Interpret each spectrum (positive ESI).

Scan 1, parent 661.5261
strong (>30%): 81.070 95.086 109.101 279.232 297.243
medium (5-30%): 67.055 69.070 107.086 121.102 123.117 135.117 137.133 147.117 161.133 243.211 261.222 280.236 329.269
Candidate ion formulas, none certain: C37H73O9+ (score 0.87, explains 92%). If right, neutral C37H72O9, [M+H]+. Assuming C37H73O9+: assigned ions: 329.269 C19H37O4+, 297.243 C18H33O3+, 279.232 C18H31O2+, 261.222 C18H29O+, 243.211 C18H27+, 161.133 C12H17+, 147.117 C11H15+, 137.133 C10H17+, 135.117 C10H15+, 123.117 C9H15+, 121.102 C9H13+, 109.101 C8H13+, 107.086 C8H11+, 95.086 C7H11+, 81.070 C6H9+, 69.070 C5H9+, 67.055 C5H7+. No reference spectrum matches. tR 311 s.

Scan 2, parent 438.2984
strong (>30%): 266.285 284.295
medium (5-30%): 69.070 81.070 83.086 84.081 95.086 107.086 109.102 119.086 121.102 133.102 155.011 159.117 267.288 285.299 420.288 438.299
Probably LPE O-16:1, C21H44NO6P, as [M+H]+. tR 312 s.
Annotated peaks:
- 438.299: C21H45NO6P+ precursor
- 420.288: C21H43NO5P+
- 284.295: C18H38NO+
- 266.285: C18H36N+
- 159.117: C12H15+
- 155.011: C3H8O5P+
- 133.102: C10H13+
- 121.102: C9H13+
- 119.086: C9H11+
- 109.102: C8H13+
- 107.086: C8H11+
- 95.086: C7H11+
- 84.081: C5H10N+
- 83.086: C6H11+
- 81.070: C6H9+
- 69.070: C5H9+

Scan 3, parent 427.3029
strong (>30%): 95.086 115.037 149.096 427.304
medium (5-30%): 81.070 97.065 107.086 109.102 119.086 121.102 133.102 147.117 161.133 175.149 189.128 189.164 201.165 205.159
Ion C22H44NaO6+, likely [M+Na]+ of C22H44O6; structure open. This scan alone may not settle the call. tR 312 s.
Annotated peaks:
- 427.304: C22H44NaO6+ precursor
- 205.159: C14H21O+
- 201.165: C15H21+
- 189.164: C14H21+
- 189.128: C13H17O+
- 175.149: C13H19+
- 161.133: C12H17+
- 149.096: C10H13O+
- 147.117: C11H15+
- 133.102: C10H13+
- 121.102: C9H13+
- 119.086: C9H11+
- 115.037: C3H8NaO3+
- 109.102: C8H13+
- 107.086: C8H11+
- 97.065: C6H9O+
- 95.086: C7H11+
- 81.070: C6H9+

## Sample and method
Organism or sample type: Mus musculus
Instrument: Q-Exactive
Study design: Apoe knockout mice were fed a high fat high cholesterol or regular chow diet and exposed to intermittent hypoxia and hypercapnia or room air for 10 weeks. Fecal metabolomes were profiled longitudinally by LC-MS/MS to see how diet and gas exposure change the gut metabolome.
Preparation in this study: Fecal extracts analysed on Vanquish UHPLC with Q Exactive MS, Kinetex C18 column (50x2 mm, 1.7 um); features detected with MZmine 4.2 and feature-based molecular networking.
Material: feces
Genotype: Apoe knockout
Data set: ApoEKO IHC mousegut
Repository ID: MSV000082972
